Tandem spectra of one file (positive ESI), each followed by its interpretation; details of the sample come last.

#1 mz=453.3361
109.1034=0.04
111.0823=0.03
123.0427=0.07 (C5H8NaO2+)
123.0832=0.04
163.0738=0.02
187.0386=1.00 (C9H8NaO3+)
188.0416=0.13
193.0855=0.05 (C9H14NaO3+)
195.1010=0.04 (C9H16NaO3+)
205.0489=0.04
209.0803=0.09
223.0944=0.03
225.1279=0.03
237.1157=0.05
251.1273=0.03
267.1243=0.05
451.2557=0.04
453.3372=0.13 (C28H46NaO3+ (precursor))
Assignment: Tentative composition C28H46NaO3+. This ion alone may not settle the call. (p = 0.70). RT = 10.5 min

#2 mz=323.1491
109.1026=0.14 (C8H13+)
121.0632=0.12 (C6H10NaO+)
123.0408=0.21
123.0816=0.24
137.0968=0.18 (C9H13O+)
179.0683=0.13 (C8H12NaO3+)
183.0661=0.12 (C9H11O4+)
191.0685=0.20 (C9H12NaO3+)
193.0867=0.16 (C11H13O3+)
209.0801=0.18 (C9H14NaO4+)
235.1310=0.37 (C12H20NaO3+)
237.1103=0.13 (C11H18NaO4+)
263.1630=0.20
265.1061=0.55 (C12H18NaO5+)
267.1224=0.15 (C12H20NaO5+)
321.1674=0.12
321.2064=0.14
323.1478=1.00 (C15H24NaO6+ (precursor))
Assignment: Tentative composition C15H24NaO6+. This scan alone may not settle the call. (p = 0.52). RT = 10.5 min

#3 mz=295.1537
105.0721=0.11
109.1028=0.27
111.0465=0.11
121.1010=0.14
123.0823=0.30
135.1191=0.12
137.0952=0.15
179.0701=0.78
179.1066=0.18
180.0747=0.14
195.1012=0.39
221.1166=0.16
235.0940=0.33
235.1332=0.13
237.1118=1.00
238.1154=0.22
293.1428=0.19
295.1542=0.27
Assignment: Tentative composition C16H23O5+. This spectrum alone may not be enough to confirm it. RT = 10.6 min

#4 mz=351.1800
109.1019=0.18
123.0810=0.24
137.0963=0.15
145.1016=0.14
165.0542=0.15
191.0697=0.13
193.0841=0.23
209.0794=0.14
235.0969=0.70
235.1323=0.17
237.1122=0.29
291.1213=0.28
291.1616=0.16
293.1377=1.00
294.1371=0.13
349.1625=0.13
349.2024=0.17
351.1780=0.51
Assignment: Fragments with one fitting formula: 145.1016 C11H13+, 109.1019 C8H13+. No formula scored well. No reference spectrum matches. RT = 10.5 min

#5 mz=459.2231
97.0665=0.20 (C6H9O+)
101.0594=0.16
111.0806=0.18 (C7H11O+)
123.0433=1.00 (C5H8NaO2+)
123.0812=0.36
124.0867=0.19
132.1031=0.16
137.0584=0.36 (C6H10NaO2+)
163.0741=0.15 (C8H12NaO2+)
181.0841=0.23 (C8H14NaO3+)
183.0637=0.17 (C7H12NaO4+)
193.0873=0.17 (C11H13O3+)
197.0807=0.30 (C8H14NaO4+)
209.0797=0.24 (C9H14NaO4+)
237.1110=0.27 (C11H18NaO4+)
255.1181=0.21
457.3168=0.14
457.3547=0.18
Assignment: Tentative composition C20H36NaO10+. This ion alone may not settle the call. (p = 0.82). RT = 10.6 min

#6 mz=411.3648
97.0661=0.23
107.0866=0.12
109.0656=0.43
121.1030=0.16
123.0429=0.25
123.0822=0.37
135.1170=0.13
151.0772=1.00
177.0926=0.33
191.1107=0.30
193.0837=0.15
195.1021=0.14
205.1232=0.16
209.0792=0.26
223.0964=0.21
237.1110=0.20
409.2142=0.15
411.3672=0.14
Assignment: Tentative composition C29H47O+. This ion alone may not settle the call. Some main peaks are unassigned, so the spectrum may be mixed. RT = 10.7 min

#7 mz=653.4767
123.0428=0.03 (C5H8NaO2+)
179.0683=0.01 (C8H12NaO3+)
181.0838=0.01
193.0862=0.01 (C9H14NaO3+)
209.0784=0.03
237.1113=0.02 (C11H18NaO4+)
253.1062=0.01 (C11H18NaO5+)
295.1547=0.01
311.1494=0.01 (C14H24NaO6+)
317.2108=0.03 (C18H30NaO3+)
323.1497=0.01
325.1635=0.01 (C15H26NaO6+)
329.1582=0.01
373.2380=0.02
381.1873=0.01
613.4795=0.01
651.3378=0.01
653.4760=1.00 (C39H66NaO6+ (precursor))
Assignment: Tentative composition C39H66NaO6+. This ion alone may not settle the call. (p = 0.84). RT = 10.4 min

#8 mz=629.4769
123.0430=0.16 (C5H8NaO2+)
137.0610=0.10 (C8H9O2+)
181.0856=0.09 (C8H14NaO3+)
193.0859=0.06 (C9H14NaO3+)
197.0837=0.10 (C10H13O4+)
209.0804=0.10 (C9H14NaO4+)
211.0970=0.05
237.1111=0.09 (C11H18NaO4+)
295.1520=0.07
311.1494=0.08 (C14H24NaO6+)
317.2101=0.07 (C18H30NaO3+)
323.1501=0.10
325.1619=0.06
327.1432=0.05
329.1589=0.11
341.1598=0.06
627.5366=0.07
629.4777=1.00 (C37H66NaO6+ (precursor))
Assignment: Tentative composition C37H66NaO6+. RT = 10.7 min

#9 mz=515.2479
123.0433=1.00 (C5H8NaO2+)
137.0584=0.34 (C6H10NaO2+)
165.0545=0.25 (C7H10NaO3+)
179.0706=0.30 (C10H11O3+)
181.0853=0.30 (C8H14NaO3+)
193.0855=0.30 (C9H14NaO3+)
197.0790=0.79 (C8H14NaO4+)
209.0808=0.60 (C9H14NaO4+)
211.0957=0.27 (C9H16NaO4+)
237.1128=0.54
251.1267=0.25 (C12H20NaO4+)
253.1083=0.29
255.1230=0.25 (C11H20NaO5+)
267.1218=0.34 (C12H20NaO5+)
283.1177=0.24 (C12H20NaO6+)
311.1505=0.27
325.1644=0.26 (C15H26NaO6+)
513.2668=0.23
Assignment: Tentative composition C23H40NaO11+. This scan alone may not settle the call. (p = 0.51). RT = 10.6 min

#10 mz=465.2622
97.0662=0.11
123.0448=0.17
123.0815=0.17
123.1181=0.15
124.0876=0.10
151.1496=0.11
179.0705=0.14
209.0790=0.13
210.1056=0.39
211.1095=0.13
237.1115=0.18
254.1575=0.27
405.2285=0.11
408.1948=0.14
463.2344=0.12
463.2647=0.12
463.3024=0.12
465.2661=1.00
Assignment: Fragments with one fitting formula: 151.1496 C11H19+, 124.0876 C6H10N3+, 123.1181 C9H15+, 97.0662 C6H9O+. No formula scored well. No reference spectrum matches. RT = 10.7 min

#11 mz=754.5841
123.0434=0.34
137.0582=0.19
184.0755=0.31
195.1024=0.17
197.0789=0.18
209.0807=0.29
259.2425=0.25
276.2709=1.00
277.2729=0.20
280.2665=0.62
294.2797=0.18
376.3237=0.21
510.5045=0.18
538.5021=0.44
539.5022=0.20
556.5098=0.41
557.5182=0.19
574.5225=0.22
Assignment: Mass differences fit C6H12O6 to 574.5225. No formula scored well. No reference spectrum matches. RT = 10.4 min

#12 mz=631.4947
95.0872=0.19 (C7H11+)
109.1035=0.13
121.1022=0.14 (C9H13+)
123.0435=0.09
133.1030=0.11 (C10H13+)
135.1181=0.16 (C10H15+)
147.1191=0.13 (C11H15+)
149.1344=0.12 (C11H17+)
161.1342=0.15 (C12H17+)
175.1492=0.08 (C13H19+)
187.1503=0.09 (C14H19+)
259.2083=0.22 (C18H27O+)
277.2184=0.25 (C18H29O2+)
337.2758=1.00 (C21H37O3+)
338.2801=0.20
351.2552=0.25 (C21H35O4+)
613.4842=0.29 (C39H65O5+)
614.4895=0.13
Assignment: Tentative composition C39H67O6+. RT = 10.4 min

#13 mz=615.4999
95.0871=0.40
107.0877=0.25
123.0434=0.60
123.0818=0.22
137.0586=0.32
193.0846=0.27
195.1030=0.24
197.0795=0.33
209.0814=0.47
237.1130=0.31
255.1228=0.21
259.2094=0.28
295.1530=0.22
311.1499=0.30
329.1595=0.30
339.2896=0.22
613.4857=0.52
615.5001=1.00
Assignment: Tentative composition C39H67O5+. This scan alone may not settle the call. RT = 10.8 min

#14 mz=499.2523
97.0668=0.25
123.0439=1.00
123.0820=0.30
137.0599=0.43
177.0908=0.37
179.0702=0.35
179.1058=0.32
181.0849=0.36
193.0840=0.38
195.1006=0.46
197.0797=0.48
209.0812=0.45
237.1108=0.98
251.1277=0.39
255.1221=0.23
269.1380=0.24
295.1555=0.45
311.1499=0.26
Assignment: No formula scored well. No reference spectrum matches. RT = 10.5 min

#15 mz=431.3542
137.0613=0.15 (C8H9O2+)
151.0773=0.42 (C9H11O2+)
163.1122=0.09 (C11H15O+)
165.0556=0.16 (C9H9O3+)
165.0926=0.56 (C10H13O2+)
167.0722=1.00 (C9H11O3+)
168.0770=0.09
177.0921=0.12 (C11H13O2+)
179.0722=0.10 (C10H11O3+)
179.1082=0.11 (C11H15O2+)
189.0918=0.09 (C12H13O2+)
191.1079=0.08 (C12H15O2+)
193.0882=0.18 (C11H13O3+)
203.1077=0.09 (C13H15O2+)
205.1240=0.08 (C13H17O2+)
207.1029=0.20 (C12H15O3+)
221.1189=0.10 (C13H17O3+)
431.3531=0.25 (C28H47O3+ (precursor))
Assignment: Likely formula C28H46O3 ([M+H]+, ion C28H47O3+). (p = 0.70). RT = 10.5 min.
Ranked candidates for C28H46O3 [M+H]+: 0.11 CC1=C(C)C2=C(CCC(C)(CCCC(C)CCCC(C)CCCC(C)C)O2)C(=O)C1=O | 0.06 CC(=CCC1=C(O)C(C)=C(C)C(=O)C1=O)CCCC(C)CCCC(C)CCCC(C)C | 0.05 Cc1c(O)cc2c(c1C)OC(C)(CCCC(C)CCCC(C)CCCC(C)C)CC2=O | 0.03 Cc1c(O)cc2c(c1C=O)OC(C)(CCCC(C)CCCC(C)CCCC(C)C)CC2 | 0.75 something else

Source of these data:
Source given for the study: food metagenome
Acquired on: maXis
Study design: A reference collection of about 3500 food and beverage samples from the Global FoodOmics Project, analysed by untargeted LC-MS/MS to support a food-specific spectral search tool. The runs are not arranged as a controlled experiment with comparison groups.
Extract: ethanol
Method: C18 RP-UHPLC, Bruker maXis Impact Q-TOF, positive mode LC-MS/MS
Material: food and beverage
Dataset: Global Foodomics dataset 3500
Accession: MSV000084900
